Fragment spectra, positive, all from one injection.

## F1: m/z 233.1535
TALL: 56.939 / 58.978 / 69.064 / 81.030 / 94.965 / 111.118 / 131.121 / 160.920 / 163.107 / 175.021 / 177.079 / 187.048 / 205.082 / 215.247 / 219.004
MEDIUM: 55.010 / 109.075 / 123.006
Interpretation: Ion formula C15H21O2+; adduct and structure open. A better scan would help confirm this. Much of the strong signal is not assigned to this ion. Retention time: 218 s.

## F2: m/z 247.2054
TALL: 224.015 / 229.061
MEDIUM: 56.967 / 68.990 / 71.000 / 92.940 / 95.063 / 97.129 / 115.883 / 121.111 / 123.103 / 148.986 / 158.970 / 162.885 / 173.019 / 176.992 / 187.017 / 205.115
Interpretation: Tentative composition C17H27O+. Possibly formed in the source. Much of the strong signal is not assigned to this ion. Retention time: 219 s.

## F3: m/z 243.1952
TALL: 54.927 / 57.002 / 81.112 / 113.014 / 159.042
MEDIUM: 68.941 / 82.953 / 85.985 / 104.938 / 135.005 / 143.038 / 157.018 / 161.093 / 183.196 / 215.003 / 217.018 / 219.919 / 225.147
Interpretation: Tentative composition C14H27O3+. This ion alone may not settle the call. Much of the strong signal is not assigned to this ion. Retention time: 219 s.

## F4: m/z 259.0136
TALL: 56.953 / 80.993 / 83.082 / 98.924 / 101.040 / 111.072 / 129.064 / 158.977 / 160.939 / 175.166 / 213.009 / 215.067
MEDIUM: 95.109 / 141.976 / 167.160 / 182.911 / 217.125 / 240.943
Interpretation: Formula: undetermined. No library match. Retention time: 219 s.

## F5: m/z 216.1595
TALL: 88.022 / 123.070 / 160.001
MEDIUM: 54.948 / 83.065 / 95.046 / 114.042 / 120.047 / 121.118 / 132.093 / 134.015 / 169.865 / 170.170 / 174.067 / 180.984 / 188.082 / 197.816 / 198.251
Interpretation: Tentative composition C11H22NO3+. Much of the strong signal is not assigned to this ion. Retention time: 220 s.

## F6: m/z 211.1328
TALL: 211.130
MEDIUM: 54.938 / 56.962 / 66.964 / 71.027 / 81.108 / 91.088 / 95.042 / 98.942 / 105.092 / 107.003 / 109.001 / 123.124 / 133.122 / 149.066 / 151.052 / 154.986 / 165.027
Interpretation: Formula: undetermined. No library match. Retention time: 220 s.

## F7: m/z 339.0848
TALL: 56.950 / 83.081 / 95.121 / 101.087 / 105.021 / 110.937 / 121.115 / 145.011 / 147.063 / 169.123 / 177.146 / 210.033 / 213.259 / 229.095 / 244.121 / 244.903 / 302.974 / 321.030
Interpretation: Formula: undetermined. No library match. Retention time: 220 s.

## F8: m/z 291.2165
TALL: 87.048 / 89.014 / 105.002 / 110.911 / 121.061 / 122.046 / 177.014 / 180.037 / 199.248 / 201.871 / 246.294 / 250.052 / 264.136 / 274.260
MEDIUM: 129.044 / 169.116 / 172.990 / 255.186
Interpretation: Formula: undetermined. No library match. Retention time: 220 s.

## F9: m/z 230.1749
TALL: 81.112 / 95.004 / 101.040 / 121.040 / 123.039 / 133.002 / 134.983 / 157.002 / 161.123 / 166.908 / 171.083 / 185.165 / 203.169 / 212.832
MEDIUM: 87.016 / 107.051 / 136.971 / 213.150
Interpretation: Tentative composition C12H24NO3+. Much of the strong signal is not assigned to this ion. Retention time: 223 s.

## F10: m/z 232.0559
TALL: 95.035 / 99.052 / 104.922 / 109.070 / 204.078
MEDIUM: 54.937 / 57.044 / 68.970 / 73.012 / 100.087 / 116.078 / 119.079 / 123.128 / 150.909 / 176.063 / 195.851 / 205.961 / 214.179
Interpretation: Formula: undetermined. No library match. Retention time: 223 s.

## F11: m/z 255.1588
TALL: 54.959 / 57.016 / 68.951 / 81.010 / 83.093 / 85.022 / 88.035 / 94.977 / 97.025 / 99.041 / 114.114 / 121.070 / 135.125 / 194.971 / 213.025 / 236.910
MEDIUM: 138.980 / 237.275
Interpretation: Formula: undetermined. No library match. Retention time: 223 s.

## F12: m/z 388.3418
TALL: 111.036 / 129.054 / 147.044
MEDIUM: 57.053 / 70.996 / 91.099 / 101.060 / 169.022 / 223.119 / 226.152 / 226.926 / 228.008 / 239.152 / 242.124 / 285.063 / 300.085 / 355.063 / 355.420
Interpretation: Tentative composition C22H46NO4+. Retention time: 223 s.

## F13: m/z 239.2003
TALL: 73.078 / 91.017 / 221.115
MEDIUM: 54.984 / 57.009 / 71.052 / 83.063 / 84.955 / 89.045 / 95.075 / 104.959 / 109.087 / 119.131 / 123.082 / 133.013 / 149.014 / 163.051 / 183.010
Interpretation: Tentative composition C15H27O2+. Retention time: 225 s.

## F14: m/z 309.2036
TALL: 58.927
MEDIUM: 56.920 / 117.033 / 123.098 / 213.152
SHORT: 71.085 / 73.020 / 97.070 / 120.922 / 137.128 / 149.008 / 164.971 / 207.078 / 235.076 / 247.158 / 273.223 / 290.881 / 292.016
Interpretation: Tentative composition C16H30NaO4+. This ion alone may not settle the call. Much of the strong signal is not assigned to this ion. Retention time: 225 s.

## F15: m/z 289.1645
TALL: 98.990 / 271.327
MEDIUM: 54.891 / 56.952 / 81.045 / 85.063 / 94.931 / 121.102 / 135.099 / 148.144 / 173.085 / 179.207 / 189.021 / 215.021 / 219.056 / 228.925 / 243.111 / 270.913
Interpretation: Precursor loses C2H8NO4P to 148.144. Formula: undetermined. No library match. Retention time: 226 s.

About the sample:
Source: Homo sapiens
Instrument: Orbitrap Eclipse
Sample: material: plasma (NIST SRM 1950 reference material); method: MS/MS in quadrupole linear ion trap
Project: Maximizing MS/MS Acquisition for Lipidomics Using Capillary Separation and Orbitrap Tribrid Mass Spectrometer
Tags: lipidomics, nanoLC, tribrid instrument
